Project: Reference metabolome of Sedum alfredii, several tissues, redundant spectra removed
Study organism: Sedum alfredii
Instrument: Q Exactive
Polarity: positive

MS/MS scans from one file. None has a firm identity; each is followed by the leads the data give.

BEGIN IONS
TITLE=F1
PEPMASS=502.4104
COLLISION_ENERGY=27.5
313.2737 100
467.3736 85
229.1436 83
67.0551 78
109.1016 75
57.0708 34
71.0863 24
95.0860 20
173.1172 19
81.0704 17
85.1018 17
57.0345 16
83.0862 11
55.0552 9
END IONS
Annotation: Ion formula C28H56NO6+; adduct and structure open.
Annotated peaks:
55.0552 C4H7+
57.0345 C3H5O+
57.0708 C4H9+
67.0551 C5H7+
71.0863 C5H11+
81.0704 C6H9+
83.0862 C6H11+
85.1018 C6H13+
95.0860 C7H11+
109.1016 C8H13+
173.1172 C9H17O3+
229.1436 C12H21O4+
467.3736 C28H51O5+ loss of H2O + NH3

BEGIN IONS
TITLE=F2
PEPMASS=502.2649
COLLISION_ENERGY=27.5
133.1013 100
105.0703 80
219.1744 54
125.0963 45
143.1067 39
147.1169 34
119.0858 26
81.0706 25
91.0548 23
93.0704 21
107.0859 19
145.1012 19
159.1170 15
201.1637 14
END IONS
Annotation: Likely formula C24H36O10 ([M+NH4]+, ion C24H40NO10+).
Annotated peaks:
81.0706 C6H9+
91.0548 C7H7+
93.0704 C7H9+
105.0703 C8H9+
107.0859 C8H11+
119.0858 C9H11+
125.0963 C8H13O+
133.1013 C10H13+
143.1067 C8H15O2+
145.1012 C11H13+
147.1169 C11H15+
159.1170 C12H15+
201.1637 C15H21+
219.1744 C15H23O+

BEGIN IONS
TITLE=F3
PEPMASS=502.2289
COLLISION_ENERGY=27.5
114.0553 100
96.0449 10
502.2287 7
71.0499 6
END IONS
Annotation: Candidate ion formulas, none certain: C23H36NO11+ (score 0.90, explains 85%). Under C23H36NO11+: assigned ions: 114.0553 C5H8NO2+, 96.0449 C5H6NO+, 71.0499 C4H7O+. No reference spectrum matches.

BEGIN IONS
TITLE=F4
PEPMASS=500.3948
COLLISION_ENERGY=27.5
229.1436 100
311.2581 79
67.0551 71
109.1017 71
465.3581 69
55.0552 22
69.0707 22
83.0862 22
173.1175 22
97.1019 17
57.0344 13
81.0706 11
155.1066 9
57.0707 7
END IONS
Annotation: Likely formula C28H50O6 ([M+NH4]+, ion C28H54NO6+). Likely class: Glycerolipids.
Annotated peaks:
55.0552 C4H7+
57.0344 C3H5O+
57.0707 C4H9+
67.0551 C5H7+
69.0707 C5H9+
81.0706 C6H9+
83.0862 C6H11+
97.1019 C7H13+
109.1017 C8H13+
155.1066 C9H15O2+
173.1175 C9H17O3+
229.1436 C12H21O4+
311.2581 C19H35O3+
465.3581 C28H49O5+ loss of H2O + NH3

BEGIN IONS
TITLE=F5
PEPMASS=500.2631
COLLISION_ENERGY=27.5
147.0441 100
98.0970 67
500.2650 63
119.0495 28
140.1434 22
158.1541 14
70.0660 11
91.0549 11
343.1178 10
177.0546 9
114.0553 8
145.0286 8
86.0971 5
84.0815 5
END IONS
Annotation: By mass alone: 158.1541 C9H20NO+, 140.1434 C9H18N+, 114.0553 C5H8NO2+, 98.0970 C6H12N+, 91.0549 C7H7+, 86.0971 C5H12N+. Candidate ion formulas, none certain: C28H38NO7+ (score 0.11, explains 88%). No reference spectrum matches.

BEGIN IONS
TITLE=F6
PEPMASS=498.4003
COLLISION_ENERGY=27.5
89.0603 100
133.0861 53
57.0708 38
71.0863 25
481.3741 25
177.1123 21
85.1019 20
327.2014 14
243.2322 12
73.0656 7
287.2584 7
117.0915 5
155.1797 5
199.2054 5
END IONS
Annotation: Tentatively CCCCCCCCCCCOCCOCCOCCOCCOCCOCCOCCO or a related isomer (C25H52O8, [M+NH4]+).
Annotated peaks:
57.0708 C4H9+
71.0863 C5H11+
73.0656 C4H9O+
85.1019 C6H13+
89.0603 C4H9O2+
117.0915 C6H13O2+
133.0861 C6H13O3+
155.1797 C11H23+
177.1123 C8H17O4+
199.2054 C13H27O+
243.2322 C15H31O2+
327.2014 C14H31O8+
481.3741 C25H53O8+ loss of NH3
Possible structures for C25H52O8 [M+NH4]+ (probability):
CCCCCCCCCCOCC(C)OCCOCCOCCOCCOCCOCCO (0.30)
CCCCCCCCCCCOCCOCCOCCOCCOCCOCCOCCO (0.12)
not listed (0.58)

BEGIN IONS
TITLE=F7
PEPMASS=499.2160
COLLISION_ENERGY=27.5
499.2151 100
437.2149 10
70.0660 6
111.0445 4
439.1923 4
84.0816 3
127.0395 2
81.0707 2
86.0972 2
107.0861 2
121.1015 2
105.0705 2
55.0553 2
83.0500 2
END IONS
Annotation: By mass alone: 127.0395 C6H7O3+, 121.1015 C9H13+, 111.0445 C6H7O2+, 107.0861 C8H11+, 105.0705 C8H9+, 86.0972 C5H12N+, 84.0816 C5H10N+, 81.0707 C6H9+. Commonly read as 86.0972 (leucine or isoleucine immonium), 84.0816 (lysine or pipecolate immonium), though other structures fit. No formula scored well. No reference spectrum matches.

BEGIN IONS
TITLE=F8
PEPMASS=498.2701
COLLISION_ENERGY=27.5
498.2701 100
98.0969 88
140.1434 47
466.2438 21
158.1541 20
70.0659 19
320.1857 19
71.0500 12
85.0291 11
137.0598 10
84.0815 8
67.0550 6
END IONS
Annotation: Candidate ion formulas, none certain: C25H40NO9+ (score 0.77, explains 77%). Under C25H40NO9+: peaks explained: 466.2438 C24H36NO8+, 320.1857 C18H26NO4+, 158.1541 C9H20NO+, 137.0598 C8H9O2+, 85.0291 C4H5O2+, 71.0500 C4H7O+, 67.0550 C5H7+. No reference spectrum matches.

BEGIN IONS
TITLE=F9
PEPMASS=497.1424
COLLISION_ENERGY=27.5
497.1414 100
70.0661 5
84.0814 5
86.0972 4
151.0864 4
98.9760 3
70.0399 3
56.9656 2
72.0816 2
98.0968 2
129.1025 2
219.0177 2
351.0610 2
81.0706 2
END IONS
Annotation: By mass alone: 129.1025 C6H13N2O+, 98.0968 C6H12N+, 86.0972 C5H12N+, 84.0814 C5H10N+, 81.0706 C6H9+, 72.0816 C4H10N+, 70.0399 C2H4N3+. Commonly read as 86.0972 (leucine or isoleucine immonium), 84.0814 (lysine or pipecolate immonium), though other structures fit. No formula scored well. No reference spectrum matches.

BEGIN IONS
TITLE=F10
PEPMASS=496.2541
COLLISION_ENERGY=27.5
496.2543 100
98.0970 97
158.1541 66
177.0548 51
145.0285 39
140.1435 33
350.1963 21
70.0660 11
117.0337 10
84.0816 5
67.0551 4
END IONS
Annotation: Losses from the precursor: C6H10O4 to 350.1963. Candidate ion formulas, none certain: C25H38NO9+ (score 0.84, explains 88%). Under C25H38NO9+: main product ions: 350.1963 C19H28NO5+, 177.0548 C10H9O3+, 158.1541 C9H20NO+, 145.0285 C9H5O2+, 117.0337 C8H5O+, 67.0551 C5H7+. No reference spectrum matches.

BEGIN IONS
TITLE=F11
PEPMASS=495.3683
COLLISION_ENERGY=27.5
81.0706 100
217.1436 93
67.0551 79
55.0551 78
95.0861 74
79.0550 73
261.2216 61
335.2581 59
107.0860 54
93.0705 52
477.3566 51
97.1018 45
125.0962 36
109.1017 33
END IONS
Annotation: Best ion formula, uncertain: C29H51O6+.
Annotated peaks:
55.0551 C4H7+
67.0551 C5H7+
79.0550 C6H7+
81.0706 C6H9+
93.0705 C7H9+
95.0861 C7H11+
97.1018 C7H13+
107.0860 C8H11+
109.1017 C8H13+
125.0962 C8H13O+
217.1436 C11H21O4+
261.2216 C18H29O+
335.2581 C21H35O3+

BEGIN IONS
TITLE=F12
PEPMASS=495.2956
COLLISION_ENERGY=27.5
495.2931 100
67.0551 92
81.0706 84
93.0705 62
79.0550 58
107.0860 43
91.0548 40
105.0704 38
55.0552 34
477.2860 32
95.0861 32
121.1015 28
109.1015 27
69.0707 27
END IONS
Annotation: Losses from the precursor: H2O to 477.2860. By mass alone: 121.1015 C9H13+, 109.1015 C8H13+, 107.0860 C8H11+, 105.0704 C8H9+, 95.0861 C7H11+, 93.0705 C7H9+, 91.0548 C7H7+, 81.0706 C6H9+. Commonly read as 91.0548 (benzyl or tropylium), though other structures fit. No formula scored well. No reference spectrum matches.

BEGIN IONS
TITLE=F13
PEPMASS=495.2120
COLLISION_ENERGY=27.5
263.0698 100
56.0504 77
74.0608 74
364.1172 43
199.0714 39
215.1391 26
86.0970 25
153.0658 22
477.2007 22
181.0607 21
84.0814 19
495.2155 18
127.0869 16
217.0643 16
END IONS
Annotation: By mass alone: 127.0869 C6H11N2O+, 86.0970 C5H12N+, 84.0814 C5H10N+, 74.0608 C3H8NO+. Commonly read as 86.0970 (leucine or isoleucine immonium), 84.0814 (lysine or pipecolate immonium), though other structures fit. No formula scored well. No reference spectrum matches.

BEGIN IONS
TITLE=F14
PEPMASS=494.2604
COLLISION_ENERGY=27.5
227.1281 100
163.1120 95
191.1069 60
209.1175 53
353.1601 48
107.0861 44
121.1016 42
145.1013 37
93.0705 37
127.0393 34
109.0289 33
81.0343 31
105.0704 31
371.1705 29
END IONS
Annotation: Best ion formula, uncertain: C22H40NO11+.
Annotated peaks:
81.0343 C5H5O+
93.0705 C7H9+
105.0704 C8H9+
107.0861 C8H11+
109.0289 C6H5O2+
121.1016 C9H13+
127.0393 C6H7O3+
145.1013 C11H13+
163.1120 C11H15O+
191.1069 C12H15O2+
209.1175 C12H17O3+
227.1281 C12H19O4+

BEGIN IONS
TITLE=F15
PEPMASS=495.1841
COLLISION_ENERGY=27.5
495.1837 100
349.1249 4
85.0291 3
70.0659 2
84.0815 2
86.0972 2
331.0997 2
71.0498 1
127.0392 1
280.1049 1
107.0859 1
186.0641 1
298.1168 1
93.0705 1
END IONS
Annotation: By mass alone: 127.0392 C6H7O3+, 107.0859 C8H11+, 93.0705 C7H9+, 86.0972 C5H12N+, 85.0291 C4H5O2+, 84.0815 C5H10N+, 71.0498 C4H7O+, 70.0659 C4H8N+. Commonly read as 86.0972 (leucine or isoleucine immonium), 84.0815 (lysine or pipecolate immonium), 70.0659 (proline immonium), though other structures fit. No formula scored well. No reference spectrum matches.

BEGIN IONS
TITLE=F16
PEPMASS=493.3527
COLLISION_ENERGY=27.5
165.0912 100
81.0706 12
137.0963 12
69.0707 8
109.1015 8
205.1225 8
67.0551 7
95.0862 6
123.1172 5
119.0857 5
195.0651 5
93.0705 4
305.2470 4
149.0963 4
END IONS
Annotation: Likely formula C29H48O6 ([M+H]+, ion C29H49O6+). Likely class: Prenol lipids.
Annotated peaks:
67.0551 C5H7+
69.0707 C5H9+
81.0706 C6H9+
93.0705 C7H9+
95.0862 C7H11+
109.1015 C8H13+
119.0857 C9H11+
123.1172 C9H15+
137.0963 C9H13O+
149.0963 C10H13O+
165.0912 C10H13O2+
195.0651 C10H11O4+
205.1225 C13H17O2+

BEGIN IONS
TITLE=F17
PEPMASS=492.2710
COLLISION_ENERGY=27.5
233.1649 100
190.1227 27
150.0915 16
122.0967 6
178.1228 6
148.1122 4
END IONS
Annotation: By mass alone: 150.0915 C9H12NO+, 122.0967 C8H12N+. Candidate ion formulas, none certain: C25H38N3O7+ (score 0.44, explains 88%). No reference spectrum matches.

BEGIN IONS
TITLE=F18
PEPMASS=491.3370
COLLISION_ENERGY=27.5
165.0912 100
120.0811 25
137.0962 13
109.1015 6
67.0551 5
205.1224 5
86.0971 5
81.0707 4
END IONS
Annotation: By mass alone: 137.0962 C9H13O+, 120.0811 C8H10N+, 109.1015 C8H13+. Commonly read as 120.0811 (phenylalanine immonium), though other structures fit. No formula scored well. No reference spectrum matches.

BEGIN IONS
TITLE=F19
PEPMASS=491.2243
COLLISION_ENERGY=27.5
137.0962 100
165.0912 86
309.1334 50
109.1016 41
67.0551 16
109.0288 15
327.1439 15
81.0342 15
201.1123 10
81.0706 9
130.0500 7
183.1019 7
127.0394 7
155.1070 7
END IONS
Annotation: By mass alone: 155.1070 C9H15O2+, 137.0962 C9H13O+, 130.0500 C5H8NO3+, 127.0394 C6H7O3+, 109.1016 C8H13+, 109.0288 C6H5O2+, 81.0706 C6H9+, 81.0342 C5H5O+. Candidate ion formulas, none certain: C21H35N2O11+ (score 0.28, explains 86%). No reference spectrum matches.

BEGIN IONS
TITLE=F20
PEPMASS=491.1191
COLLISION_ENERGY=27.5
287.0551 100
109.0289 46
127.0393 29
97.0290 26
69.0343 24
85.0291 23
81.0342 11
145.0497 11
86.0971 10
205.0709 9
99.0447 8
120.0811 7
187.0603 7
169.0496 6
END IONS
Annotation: By mass alone: 127.0393 C6H7O3+, 120.0811 C8H10N+, 109.0289 C6H5O2+, 99.0447 C5H7O2+, 97.0290 C5H5O2+, 86.0971 C5H12N+, 85.0291 C4H5O2+, 81.0342 C5H5O+. No formula scored well. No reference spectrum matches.

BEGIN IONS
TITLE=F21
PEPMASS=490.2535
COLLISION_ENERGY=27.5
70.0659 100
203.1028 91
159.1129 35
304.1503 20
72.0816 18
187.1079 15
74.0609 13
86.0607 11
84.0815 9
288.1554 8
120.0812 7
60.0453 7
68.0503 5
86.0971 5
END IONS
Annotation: By mass alone: 159.1129 C7H15N2O2+, 120.0812 C8H10N+, 86.0607 C4H8NO+, 84.0815 C5H10N+. No formula scored well. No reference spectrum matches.

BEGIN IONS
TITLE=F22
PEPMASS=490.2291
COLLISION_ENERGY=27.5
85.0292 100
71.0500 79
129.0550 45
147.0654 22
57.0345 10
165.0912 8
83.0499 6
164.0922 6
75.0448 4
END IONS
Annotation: Tentatively Eugenol rutinoside, C=CCc1ccc(OC2OC(COC3OC(C)C(O)C(O)C3O)C(O)C(O)C2O)c(OC)c1 or a related isomer (C22H32O11, [M+NH4]+).
Annotated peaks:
57.0345 C3H5O+
71.0500 C4H7O+
75.0448 C3H7O2+
83.0499 C5H7O+
85.0292 C4H5O2+
129.0550 C6H9O3+
147.0654 C6H11O4+
164.0922 C6H14NO4+
165.0912 C10H13O2+
Possible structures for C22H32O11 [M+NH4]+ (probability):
Eugenol rutinoside, C=CCc1ccc(OC2OC(COC3OC(C)C(O)C(O)C3O)C(O)C(O)C2O)c(OC)c1 (0.35)
not listed (0.65)

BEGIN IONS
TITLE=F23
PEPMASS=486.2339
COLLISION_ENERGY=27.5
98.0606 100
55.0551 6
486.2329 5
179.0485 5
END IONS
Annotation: Best ion formula, uncertain: C23H36NO10+. This spectrum alone may not be enough to confirm it.
Annotated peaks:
55.0551 C4H7+
486.2329 C23H36NO10+ (precursor)

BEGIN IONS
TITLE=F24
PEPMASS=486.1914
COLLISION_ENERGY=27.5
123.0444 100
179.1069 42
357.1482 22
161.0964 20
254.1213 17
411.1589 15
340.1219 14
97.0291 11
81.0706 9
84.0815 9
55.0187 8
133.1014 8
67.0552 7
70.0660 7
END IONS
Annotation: By mass alone: 133.1014 C10H13+, 123.0444 C7H7O2+, 97.0291 C5H5O2+, 84.0815 C5H10N+, 81.0706 C6H9+. No formula scored well. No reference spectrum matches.

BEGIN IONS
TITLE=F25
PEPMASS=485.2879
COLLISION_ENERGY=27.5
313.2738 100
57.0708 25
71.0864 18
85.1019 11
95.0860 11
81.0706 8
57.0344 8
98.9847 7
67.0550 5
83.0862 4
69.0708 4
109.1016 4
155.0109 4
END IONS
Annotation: Tentatively the lipid LPG 16:0 (C22H45O9P, [M+H]+).
Annotated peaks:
57.0344 C3H5O+
57.0708 C4H9+
67.0550 C5H7+
69.0708 C5H9+
71.0864 C5H11+
81.0706 C6H9+
83.0862 C6H11+
85.1019 C6H13+
95.0860 C7H11+
98.9847 H4O4P+
109.1016 C8H13+
155.0109 C3H8O5P+
313.2738 C19H37O3+

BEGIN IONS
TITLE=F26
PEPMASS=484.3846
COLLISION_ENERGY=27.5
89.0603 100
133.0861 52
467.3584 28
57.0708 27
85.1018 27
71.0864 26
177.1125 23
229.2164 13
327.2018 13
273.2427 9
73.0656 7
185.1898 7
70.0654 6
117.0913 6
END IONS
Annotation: Tentatively CCCCCCCCCCOCCOCCOCCOCCOCCOCCOCCO or a related isomer (C24H50O8, [M+NH4]+). Likely class: Organooxygen compounds.
Annotated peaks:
57.0708 C4H9+
71.0864 C5H11+
73.0656 C4H9O+
85.1018 C6H13+
89.0603 C4H9O2+
117.0913 C6H13O2+
133.0861 C6H13O3+
177.1125 C8H17O4+
185.1898 C12H25O+
229.2164 C14H29O2+
327.2018 C14H31O8+
467.3584 C24H51O8+ loss of NH3
Possible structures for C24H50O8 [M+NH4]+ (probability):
CCCCCCCCCCOCCOCCOCCOCCOCCOCCOCCO (0.67)
not listed (0.33)

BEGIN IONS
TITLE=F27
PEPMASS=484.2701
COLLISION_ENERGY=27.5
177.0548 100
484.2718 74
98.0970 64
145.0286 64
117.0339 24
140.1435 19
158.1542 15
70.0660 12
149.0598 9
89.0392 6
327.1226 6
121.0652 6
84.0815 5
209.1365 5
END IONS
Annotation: Likely formula C28H37NO6 ([M+H]+, ion C28H38NO6+).
Annotated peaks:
70.0660 C4H8N+
84.0815 C5H10N+
89.0392 C7H5+
98.0970 C6H12N+
117.0339 C8H5O+
121.0652 C8H9O+
140.1435 C9H18N+
145.0286 C9H5O2+
149.0598 C9H9O2+
158.1542 C9H20NO+
177.0548 C10H9O3+
484.2718 C28H38NO6+ (precursor)

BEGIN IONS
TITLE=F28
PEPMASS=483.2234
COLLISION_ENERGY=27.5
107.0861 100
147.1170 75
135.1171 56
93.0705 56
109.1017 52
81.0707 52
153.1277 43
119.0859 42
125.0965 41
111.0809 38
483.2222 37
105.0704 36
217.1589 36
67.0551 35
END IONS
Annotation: By mass alone: 153.1277 C10H17O+, 147.1170 C11H15+, 135.1171 C10H15+, 125.0965 C8H13O+, 119.0859 C9H11+, 111.0809 C7H11O+, 109.1017 C8H13+, 107.0861 C8H11+, 105.0704 C8H9+, 93.0705 C7H9+, 81.0707 C6H9+. No formula scored well. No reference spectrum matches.

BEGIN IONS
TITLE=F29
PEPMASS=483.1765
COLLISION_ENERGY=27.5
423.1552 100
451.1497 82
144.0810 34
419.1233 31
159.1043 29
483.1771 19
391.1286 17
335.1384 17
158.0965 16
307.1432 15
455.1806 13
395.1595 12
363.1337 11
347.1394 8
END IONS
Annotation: By mass alone: 158.0965 C11H12N+, 144.0810 C10H10N+. No formula scored well. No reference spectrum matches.
